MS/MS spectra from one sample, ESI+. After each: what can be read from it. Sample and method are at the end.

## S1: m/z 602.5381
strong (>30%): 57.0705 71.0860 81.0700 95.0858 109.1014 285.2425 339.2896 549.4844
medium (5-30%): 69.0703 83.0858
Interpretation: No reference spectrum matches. Formula: undetermined. By mass alone: 109.1014 C8H13+, 95.0858 C7H11+, 83.0858 C6H11+, 81.0700 C6H9+, 71.0860 C5H11+, 69.0703 C5H9+, 57.0705 C4H9+. tR 381 s.

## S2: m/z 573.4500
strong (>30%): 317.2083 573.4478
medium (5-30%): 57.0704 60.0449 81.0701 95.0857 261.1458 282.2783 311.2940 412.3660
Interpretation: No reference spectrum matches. Ranked ion formulas (unconfirmed): C31H61N2O7+ 0.10. By mass alone: 95.0857 C7H11+, 81.0701 C6H9+, 60.0449 C2H6NO+, 57.0704 C4H9+. tR 382 s.

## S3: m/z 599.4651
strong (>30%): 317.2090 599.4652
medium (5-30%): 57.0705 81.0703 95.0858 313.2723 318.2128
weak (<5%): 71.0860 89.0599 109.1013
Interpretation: Tentative composition C36H64NaO5+. A better scan would help confirm this. tR 383 s.
Peak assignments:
  57.0705: C4H9+
  71.0860: C5H11+
  81.0703: C6H9+
  95.0858: C7H11+
  109.1013: C8H13+
  313.2723: C19H37O3+
  317.2090: C18H30NaO3+
  599.4652: C36H64NaO5+ (precursor)

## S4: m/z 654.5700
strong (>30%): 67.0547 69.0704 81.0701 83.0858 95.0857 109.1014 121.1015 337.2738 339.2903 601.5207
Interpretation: Tentative composition C39H76NO6+. tR 383 s.
Peak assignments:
  67.0547: C5H7+
  69.0704: C5H9+
  81.0701: C6H9+
  83.0858: C6H11+
  95.0857: C7H11+
  109.1014: C8H13+
  121.1015: C9H13+
  337.2738: C21H37O3+
  339.2903: C21H39O3+
  601.5207: C39H69O4+ (2 H2O + NH3 lost)

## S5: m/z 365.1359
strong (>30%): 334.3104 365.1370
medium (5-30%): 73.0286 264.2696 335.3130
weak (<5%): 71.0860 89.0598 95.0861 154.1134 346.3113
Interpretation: Tentative composition C20H22NaO5+. A better scan would help confirm this. tR 384 s.

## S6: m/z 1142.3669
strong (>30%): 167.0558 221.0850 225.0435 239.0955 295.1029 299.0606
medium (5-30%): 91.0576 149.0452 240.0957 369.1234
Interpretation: Likely siloxane background ion. tR 385 s.

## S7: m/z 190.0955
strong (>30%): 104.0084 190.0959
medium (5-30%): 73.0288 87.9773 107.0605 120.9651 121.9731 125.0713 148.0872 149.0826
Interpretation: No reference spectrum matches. Formula: undetermined. By mass alone: 107.0605 C6H7N2+. tR 386 s.

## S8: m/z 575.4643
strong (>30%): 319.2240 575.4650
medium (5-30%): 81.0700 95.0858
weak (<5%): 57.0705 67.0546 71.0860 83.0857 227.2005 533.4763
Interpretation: Likely formula C34H64O5 ([M+Na]+, ion C34H64NaO5+). Another ion of the same compound would help confirm this. tR 386 s.
Peak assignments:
  57.0705: C4H9+
  67.0546: C5H7+
  71.0860: C5H11+
  81.0700: C6H9+
  83.0857: C6H11+
  95.0858: C7H11+
  227.2005: C14H27O2+
  319.2240: C18H32NaO3+
  575.4650: C34H64NaO5+ (precursor)

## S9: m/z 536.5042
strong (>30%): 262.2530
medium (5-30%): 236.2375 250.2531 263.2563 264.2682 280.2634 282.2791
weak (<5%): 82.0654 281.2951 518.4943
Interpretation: Tentatively the lipid Cer 34:2;O2 (C34H65NO3, [M+H]+). tR 389 s.
Peak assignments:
  82.0654: C5H8N+
  236.2375: C16H30N+
  250.2531: C17H32N+
  262.2530: C18H32N+
  264.2682: C18H34N+
  280.2634: C18H34NO+
  282.2791: C18H36NO+
  518.4943: C34H64NO2+ (H2O lost)

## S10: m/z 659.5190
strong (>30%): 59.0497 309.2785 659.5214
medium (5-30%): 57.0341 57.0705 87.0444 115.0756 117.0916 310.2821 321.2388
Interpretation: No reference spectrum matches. Formula: undetermined. By mass alone: 117.0916 C6H13O2+, 87.0444 C4H7O2+, 59.0497 C3H7O+, 57.0705 C4H9+, 57.0341 C3H5O+. tR 389 s.

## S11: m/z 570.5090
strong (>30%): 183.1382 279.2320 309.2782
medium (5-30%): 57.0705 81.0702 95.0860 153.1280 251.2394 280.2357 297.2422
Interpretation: Likely formula C34H64O5 ([M+NH4]+, ion C34H68NO5+). tR 390 s.
Peak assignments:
  57.0705: C4H9+
  81.0702: C6H9+
  95.0860: C7H11+
  153.1280: C10H17O+
  183.1382: C11H19O2+
  279.2320: C18H31O2+
  297.2422: C18H33O3+
  309.2782: C20H37O2+

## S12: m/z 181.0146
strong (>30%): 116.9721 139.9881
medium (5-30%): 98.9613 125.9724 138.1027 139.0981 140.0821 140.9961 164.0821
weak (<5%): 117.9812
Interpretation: Probably not a sample metabolite as such: nickel adduct ion, NiC6H9N3+. tR 390 s.

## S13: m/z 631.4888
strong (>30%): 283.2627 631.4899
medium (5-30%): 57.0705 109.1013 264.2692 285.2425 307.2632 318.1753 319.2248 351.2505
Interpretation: Tentative composition C37H68NaO6+. tR 390 s.
Peak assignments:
  57.0705: C4H9+
  109.1013: C8H13+
  283.2627: C18H35O2+
  285.2425: C17H33O3+
  319.2248: C18H32NaO3+
  351.2505: C19H36NaO4+
  631.4899: C37H68NaO6+ (precursor)

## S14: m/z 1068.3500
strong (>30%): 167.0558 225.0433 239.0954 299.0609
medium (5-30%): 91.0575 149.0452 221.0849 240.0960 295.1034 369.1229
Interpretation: Likely siloxane background ion. tR 390 s.

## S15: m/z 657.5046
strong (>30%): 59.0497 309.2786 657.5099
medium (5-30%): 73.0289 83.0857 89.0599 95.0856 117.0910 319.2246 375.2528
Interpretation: Tentative composition C39H70NaO6+. tR 393 s.
Peak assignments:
  59.0497: C3H7O+
  73.0289: C3H5O2+
  83.0857: C6H11+
  95.0856: C7H11+
  117.0910: C6H13O2+
  319.2246: C18H32NaO3+
  657.5099: C39H70NaO6+ (precursor)

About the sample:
Sample origin: Homo sapiens
Acquired on: Q Exactive
Extract: ethanol-water (9:1)
Material: feces
Method: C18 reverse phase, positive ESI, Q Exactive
Time: day 7
Tags: SEED, untargeted metabolomics, fecal
